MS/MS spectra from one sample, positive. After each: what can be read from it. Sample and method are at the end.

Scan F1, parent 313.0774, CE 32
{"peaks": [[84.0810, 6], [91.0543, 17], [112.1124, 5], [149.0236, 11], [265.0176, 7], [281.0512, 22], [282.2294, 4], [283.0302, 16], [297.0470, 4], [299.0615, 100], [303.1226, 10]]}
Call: By mass alone: 112.1124 C7H14N+, 91.0543 C7H7+, 84.0810 C5H10N+. The spectrum may be mixed. RT 274 s.

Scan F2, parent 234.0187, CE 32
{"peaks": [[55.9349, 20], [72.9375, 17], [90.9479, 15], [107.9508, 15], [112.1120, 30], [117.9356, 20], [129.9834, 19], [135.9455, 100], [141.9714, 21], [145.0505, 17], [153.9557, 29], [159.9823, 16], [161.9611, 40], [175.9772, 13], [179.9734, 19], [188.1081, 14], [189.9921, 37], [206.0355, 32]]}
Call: Likely inorganic or metal-containing ion. (p = 0.65) The spectrum may be mixed. RT 275 s.

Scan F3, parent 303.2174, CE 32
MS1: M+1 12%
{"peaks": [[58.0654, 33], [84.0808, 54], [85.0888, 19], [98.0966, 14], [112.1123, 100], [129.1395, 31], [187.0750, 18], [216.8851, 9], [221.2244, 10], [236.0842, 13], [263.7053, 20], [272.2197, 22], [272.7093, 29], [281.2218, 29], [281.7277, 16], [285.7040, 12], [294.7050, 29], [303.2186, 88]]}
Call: By mass alone: 112.1123 C7H14N+, 98.0966 C6H12N+, 84.0808 C5H10N+, 58.0654 C3H8N+. RT 277 s.

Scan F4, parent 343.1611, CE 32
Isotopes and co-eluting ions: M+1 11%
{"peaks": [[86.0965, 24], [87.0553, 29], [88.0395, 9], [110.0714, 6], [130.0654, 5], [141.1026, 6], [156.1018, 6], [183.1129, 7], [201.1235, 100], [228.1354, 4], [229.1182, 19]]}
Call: Ion formula probably C14H23N4O6+. (p = 0.81). RT 278 s.
Peak assignments: 86.0965 = C5H12N+ | 87.0553 = C3H7N2O+ | 88.0395 = C3H6NO2+ | 110.0714 = C5H8N3+ | 130.0654 = C9H8N+ | 141.1026 = C7H13N2O+ | 156.1018 = C8H14NO2+ (C6H9N3O4 lost) | 183.1129 = C9H15N2O2+ (C5H8N2O4 lost) | 201.1235 = C9H17N2O3+ (C5H6N2O3 lost) | 228.1354 = C10H18N3O3+ (C4H5NO3 lost) | 229.1182 = C10H17N2O4+ (C4H6N2O2 lost)

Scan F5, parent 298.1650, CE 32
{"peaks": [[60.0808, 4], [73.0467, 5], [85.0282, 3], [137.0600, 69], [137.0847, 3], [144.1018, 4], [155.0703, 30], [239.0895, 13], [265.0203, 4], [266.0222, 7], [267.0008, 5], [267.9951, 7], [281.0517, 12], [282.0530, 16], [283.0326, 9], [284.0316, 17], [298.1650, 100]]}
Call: Composition C15H24NO5+; not identified further. This scan alone may not settle the call. (p = 0.97) The spectrum may be mixed. RT 279 s.
Peak assignments: 60.0808 = C3H10N+ | 85.0282 = C4H5O2+ | 137.0600 = C8H9O2+ (C7H15NO3 lost) | 144.1018 = C7H14NO2+ (C8H10O3 lost) | 155.0703 = C8H11O3+ (C7H13NO2 lost) | 298.1650 = C15H24NO5+ precursor

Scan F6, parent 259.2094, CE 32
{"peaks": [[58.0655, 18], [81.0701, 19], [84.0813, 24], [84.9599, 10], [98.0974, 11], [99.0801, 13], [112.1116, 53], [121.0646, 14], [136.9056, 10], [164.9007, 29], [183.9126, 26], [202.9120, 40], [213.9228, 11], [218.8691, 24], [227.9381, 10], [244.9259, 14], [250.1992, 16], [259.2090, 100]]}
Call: By mass alone: 99.0801 C6H11O+, 58.0655 C3H8N+. RT 279 s.

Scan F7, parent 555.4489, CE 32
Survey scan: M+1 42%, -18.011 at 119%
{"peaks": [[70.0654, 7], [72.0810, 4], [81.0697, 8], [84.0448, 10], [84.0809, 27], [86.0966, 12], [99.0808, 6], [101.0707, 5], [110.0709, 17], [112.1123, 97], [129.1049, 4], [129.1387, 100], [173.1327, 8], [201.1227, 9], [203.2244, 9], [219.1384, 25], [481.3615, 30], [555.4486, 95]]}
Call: By mass alone: 173.1327 C13H17+, 129.1387 C7H17N2+, 112.1123 C7H14N+, 110.0709 C5H8N3+, 101.0707 C4H9N2O+, 99.0808 C6H11O+, 86.0966 C5H12N+, 84.0809 C5H10N+, 84.0448 C4H6NO+, 81.0697 C6H9+, 70.0654 C4H8N+. RT 280 s.

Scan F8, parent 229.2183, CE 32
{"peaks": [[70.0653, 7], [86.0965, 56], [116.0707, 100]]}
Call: No annotation. The spectrum may be mixed. RT 281 s.

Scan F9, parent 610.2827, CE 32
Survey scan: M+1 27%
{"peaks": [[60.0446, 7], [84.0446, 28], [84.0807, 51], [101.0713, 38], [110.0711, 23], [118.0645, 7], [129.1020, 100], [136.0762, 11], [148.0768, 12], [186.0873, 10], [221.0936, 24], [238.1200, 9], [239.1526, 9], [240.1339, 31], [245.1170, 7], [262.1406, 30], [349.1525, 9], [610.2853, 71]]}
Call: By mass alone: 136.0762 C8H10NO+, 129.1020 C6H13N2O+, 110.0711 C5H8N3+, 101.0713 C4H9N2O+, 84.0807 C5H10N+, 84.0446 C4H6NO+, 60.0446 C2H6NO+. RT 284 s.

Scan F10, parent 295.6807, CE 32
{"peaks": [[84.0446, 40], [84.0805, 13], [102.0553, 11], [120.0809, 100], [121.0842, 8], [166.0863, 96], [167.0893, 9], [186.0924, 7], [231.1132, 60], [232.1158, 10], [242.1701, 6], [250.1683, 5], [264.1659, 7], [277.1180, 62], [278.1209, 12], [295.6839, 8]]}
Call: By mass alone: 84.0805 C5H10N+, 84.0446 C4H6NO+. RT 284 s.

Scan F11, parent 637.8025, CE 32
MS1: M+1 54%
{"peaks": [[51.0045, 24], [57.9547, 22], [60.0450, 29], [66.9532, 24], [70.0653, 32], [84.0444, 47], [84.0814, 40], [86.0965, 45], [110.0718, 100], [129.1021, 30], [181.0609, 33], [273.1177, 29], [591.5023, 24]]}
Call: By mass alone: 129.1021 C6H13N2O+, 110.0718 C5H8N3+, 86.0965 C5H12N+, 84.0814 C5H10N+, 84.0444 C4H6NO+, 70.0653 C4H8N+, 60.0450 C2H6NO+. RT 284 s.

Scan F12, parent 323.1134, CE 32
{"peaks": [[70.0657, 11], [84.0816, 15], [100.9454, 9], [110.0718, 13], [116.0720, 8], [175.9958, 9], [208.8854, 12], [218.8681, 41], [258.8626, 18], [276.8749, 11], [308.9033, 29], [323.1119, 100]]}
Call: By mass alone: 110.0718 C5H8N3+, 70.0657 C4H8N+. The spectrum may be mixed. RT 286 s.

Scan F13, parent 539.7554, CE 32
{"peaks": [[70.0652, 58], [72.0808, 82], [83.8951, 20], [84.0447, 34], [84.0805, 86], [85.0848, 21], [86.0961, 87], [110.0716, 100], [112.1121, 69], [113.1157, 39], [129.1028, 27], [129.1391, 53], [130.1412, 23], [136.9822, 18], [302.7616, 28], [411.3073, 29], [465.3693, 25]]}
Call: By mass alone: 129.1391 C7H17N2+, 129.1028 C6H13N2O+, 112.1121 C7H14N+, 110.0716 C5H8N3+, 86.0961 C5H12N+, 84.0805 C5H10N+, 84.0447 C4H6NO+, 72.0808 C4H10N+, 70.0652 C4H8N+. The spectrum may be mixed. RT 287 s.

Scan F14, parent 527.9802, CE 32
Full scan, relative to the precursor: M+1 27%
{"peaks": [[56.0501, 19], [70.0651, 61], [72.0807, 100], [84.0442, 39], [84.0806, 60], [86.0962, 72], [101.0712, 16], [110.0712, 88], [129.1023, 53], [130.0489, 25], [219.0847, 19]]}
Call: By mass alone: 129.1023 C6H13N2O+, 110.0712 C5H8N3+, 101.0712 C4H9N2O+, 86.0962 C5H12N+, 84.0806 C5H10N+, 84.0442 C4H6NO+, 72.0807 C4H10N+, 70.0651 C4H8N+. RT 288 s.

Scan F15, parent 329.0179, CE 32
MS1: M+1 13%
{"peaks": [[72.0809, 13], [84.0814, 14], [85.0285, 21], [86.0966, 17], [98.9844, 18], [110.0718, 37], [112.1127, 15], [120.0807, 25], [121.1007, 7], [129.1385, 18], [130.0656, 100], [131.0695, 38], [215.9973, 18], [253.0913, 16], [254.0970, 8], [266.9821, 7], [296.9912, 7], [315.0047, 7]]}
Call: By mass alone: 120.0807 C8H10N+, 112.1127 C7H14N+, 110.0718 C5H8N3+, 86.0966 C5H12N+, 85.0285 C4H5O2+, 84.0814 C5H10N+, 72.0809 C4H10N+. RT 290 s.

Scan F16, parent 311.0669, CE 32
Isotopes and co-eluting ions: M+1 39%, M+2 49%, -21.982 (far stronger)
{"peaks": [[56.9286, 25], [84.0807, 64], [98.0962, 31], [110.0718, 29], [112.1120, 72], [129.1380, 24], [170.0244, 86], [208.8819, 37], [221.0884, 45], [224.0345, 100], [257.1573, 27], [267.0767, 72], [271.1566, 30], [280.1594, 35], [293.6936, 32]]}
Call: Neutral losses: CO2 to 267.0767. By mass alone: 110.0718 C5H8N3+, 98.0962 C6H12N+, 84.0807 C5H10N+. RT 290 s.

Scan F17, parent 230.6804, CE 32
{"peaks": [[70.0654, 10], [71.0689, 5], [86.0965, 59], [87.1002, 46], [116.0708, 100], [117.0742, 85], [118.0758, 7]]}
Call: Unknown. The spectrum may be mixed. RT 290 s.

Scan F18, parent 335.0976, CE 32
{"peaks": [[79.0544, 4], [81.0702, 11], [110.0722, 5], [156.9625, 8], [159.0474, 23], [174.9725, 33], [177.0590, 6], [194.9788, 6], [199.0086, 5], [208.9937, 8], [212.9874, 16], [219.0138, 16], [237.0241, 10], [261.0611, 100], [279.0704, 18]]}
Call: By mass alone: 81.0702 C6H9+. Candidate ion formulas, none certain: C15H16FN4O2S+ (score 0.09, explains 92%). RT 292 s.

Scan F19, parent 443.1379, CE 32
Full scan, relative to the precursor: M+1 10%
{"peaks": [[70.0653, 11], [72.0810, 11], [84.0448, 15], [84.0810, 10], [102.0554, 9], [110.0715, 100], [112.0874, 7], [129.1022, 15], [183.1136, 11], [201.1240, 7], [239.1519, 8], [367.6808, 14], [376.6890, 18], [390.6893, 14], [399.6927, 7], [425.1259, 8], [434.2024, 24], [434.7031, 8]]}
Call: By mass alone: 129.1022 C6H13N2O+, 112.0874 C5H10N3+, 110.0715 C5H8N3+, 102.0554 C4H8NO2+, 84.0810 C5H10N+, 84.0448 C4H6NO+, 72.0810 C4H10N+, 70.0653 C4H8N+. RT 292 s.

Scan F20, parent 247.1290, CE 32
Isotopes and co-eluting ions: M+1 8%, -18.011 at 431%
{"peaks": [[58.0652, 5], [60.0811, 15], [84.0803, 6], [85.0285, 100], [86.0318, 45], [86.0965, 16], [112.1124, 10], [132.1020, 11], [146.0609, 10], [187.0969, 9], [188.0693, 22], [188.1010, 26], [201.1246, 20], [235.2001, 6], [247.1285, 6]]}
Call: Ion formula probably C10H19N2O5+. (p = 0.51). RT 294 s.
Peak assignments: 58.0652 = C3H8N+ (C7H11NO5 lost) | 60.0811 = C3H10N+ (C7H9NO5 lost) | 84.0803 = C5H10N+ (C5H9NO5 lost) | 85.0285 = C4H5O2+ (C6H14N2O3 lost) | 86.0965 = C5H12N+ (C5H7NO5 lost) | 112.1124 = C7H14N+ (C3H5NO5 lost) | 132.1020 = C6H14NO2+ (C4H5NO3 lost) | 146.0609 = C9H8NO+ (CH11NO4 lost) | 187.0969 = C9H15O4+ (CH4N2O lost) | 247.1285 = C10H19N2O5+ precursor

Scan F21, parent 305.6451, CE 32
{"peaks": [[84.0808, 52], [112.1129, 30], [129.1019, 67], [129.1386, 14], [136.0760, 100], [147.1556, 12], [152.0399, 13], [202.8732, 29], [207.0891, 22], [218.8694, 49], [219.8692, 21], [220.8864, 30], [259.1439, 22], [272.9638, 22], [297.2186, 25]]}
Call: By mass alone: 84.0808 C5H10N+. The spectrum may be mixed. RT 294 s.

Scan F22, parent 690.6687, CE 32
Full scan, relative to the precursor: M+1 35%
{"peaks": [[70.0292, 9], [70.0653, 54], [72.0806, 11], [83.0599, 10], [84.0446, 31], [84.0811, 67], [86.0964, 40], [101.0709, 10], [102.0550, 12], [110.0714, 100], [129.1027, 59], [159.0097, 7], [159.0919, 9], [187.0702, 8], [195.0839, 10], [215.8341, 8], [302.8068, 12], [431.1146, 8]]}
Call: By mass alone: 159.0919 C10H11N2+, 129.1027 C6H13N2O+, 110.0714 C5H8N3+, 102.0550 C4H8NO2+, 101.0709 C4H9N2O+, 86.0964 C5H12N+, 84.0811 C5H10N+, 84.0446 C4H6NO+, 72.0806 C4H10N+, 70.0653 C4H8N+, 70.0292 C3H4NO+. RT 295 s.

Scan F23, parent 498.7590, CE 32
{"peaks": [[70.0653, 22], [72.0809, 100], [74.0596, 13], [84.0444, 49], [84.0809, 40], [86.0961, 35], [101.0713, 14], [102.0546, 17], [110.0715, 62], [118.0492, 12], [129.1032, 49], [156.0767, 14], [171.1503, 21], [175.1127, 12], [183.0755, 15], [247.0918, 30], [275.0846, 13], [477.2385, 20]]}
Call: By mass alone: 156.0767 C6H10N3O2+, 110.0715 C5H8N3+, 102.0546 C4H8NO2+, 101.0713 C4H9N2O+, 86.0961 C5H12N+, 84.0809 C5H10N+, 84.0444 C4H6NO+, 74.0596 C3H8NO+, 72.0809 C4H10N+, 70.0653 C4H8N+. The spectrum may be mixed. RT 295 s.

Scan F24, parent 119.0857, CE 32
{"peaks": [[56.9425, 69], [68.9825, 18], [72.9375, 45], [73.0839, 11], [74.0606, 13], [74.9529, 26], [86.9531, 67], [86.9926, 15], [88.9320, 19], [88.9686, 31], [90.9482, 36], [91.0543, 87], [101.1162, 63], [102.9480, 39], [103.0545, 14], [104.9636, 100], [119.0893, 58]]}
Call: Composition C9H11+; not identified further. May be an in-source fragment. Some main peaks are unassigned, so the spectrum may be mixed. The spectrum may be mixed. RT 296 s.

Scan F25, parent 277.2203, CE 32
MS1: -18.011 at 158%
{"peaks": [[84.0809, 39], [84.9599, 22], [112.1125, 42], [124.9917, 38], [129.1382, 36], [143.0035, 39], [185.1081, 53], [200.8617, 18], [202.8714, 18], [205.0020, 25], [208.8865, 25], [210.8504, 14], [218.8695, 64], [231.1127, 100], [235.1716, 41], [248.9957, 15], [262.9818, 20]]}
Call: Unknown. RT 297 s.

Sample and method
Species: Homo sapiens
MS platform: Thermo Q Exactive HF-X Orbitrap
Preparation in this study: Seminal plasma (50 µL) extracted with methanol containing tryptophan-d5, dried, reconstituted in water-methanol; reversed-phase UPLC HSS T3 C18, Q Exactive HF-X Orbitrap.
Study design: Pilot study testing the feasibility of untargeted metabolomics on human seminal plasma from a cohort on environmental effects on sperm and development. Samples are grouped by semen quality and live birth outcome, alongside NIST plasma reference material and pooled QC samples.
Sample: birth outcome: Not-live birth; material: seminal plasma; clinical group: low semen quality; chromatography: Reversed phase; Acquity UPLC HSS T3 C18 (100 x 2.1mm, 1.8um)
Data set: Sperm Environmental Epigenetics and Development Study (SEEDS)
